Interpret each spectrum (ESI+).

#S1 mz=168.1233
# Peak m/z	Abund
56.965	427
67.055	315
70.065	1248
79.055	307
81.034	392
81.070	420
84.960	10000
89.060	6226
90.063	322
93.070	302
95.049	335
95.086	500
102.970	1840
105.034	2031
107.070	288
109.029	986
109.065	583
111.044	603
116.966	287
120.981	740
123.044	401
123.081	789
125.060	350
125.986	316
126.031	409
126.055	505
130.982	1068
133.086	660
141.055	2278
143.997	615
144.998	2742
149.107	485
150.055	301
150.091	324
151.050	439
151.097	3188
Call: The ion is C6H18NO4+. Some main peaks are unassigned, so the spectrum may be mixed. tR 0.5 min.

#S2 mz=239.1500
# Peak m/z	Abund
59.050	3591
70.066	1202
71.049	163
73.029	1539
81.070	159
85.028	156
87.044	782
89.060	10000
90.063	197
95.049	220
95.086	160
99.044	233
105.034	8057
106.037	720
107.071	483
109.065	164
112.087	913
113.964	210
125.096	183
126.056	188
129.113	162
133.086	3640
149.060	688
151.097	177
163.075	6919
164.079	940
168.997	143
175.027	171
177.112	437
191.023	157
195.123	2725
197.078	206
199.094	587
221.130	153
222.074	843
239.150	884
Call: Fragments with one fitting formula: 89.060 C4H9O2+, 70.066 C4H8N+, 59.050 C3H7O+. Often a marker: 89.060 (polyethylene glycol unit); isomers are possible. tR 0.5 min.

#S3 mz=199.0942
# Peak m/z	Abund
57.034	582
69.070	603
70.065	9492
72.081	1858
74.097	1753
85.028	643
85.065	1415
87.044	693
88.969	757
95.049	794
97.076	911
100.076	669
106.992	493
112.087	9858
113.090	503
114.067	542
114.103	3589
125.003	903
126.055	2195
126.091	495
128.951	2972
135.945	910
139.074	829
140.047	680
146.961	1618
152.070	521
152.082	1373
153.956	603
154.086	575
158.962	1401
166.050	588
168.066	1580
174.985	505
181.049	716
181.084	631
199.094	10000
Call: Fragments with one fitting formula: 97.076 C5H9N2+, 87.044 C4H7O2+, 70.065 C4H8N+, 69.070 C5H9+, 57.034 C3H5O+. Often a marker: 70.065 (proline immonium); isomers are possible. tR 0.5 min.

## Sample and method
Sample origin: Homo sapiens
Acquired on: Q Exactive
Material: oral cavity swab
Method: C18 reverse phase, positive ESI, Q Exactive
Time: day 6
Extract: ethanol-water (9:1)
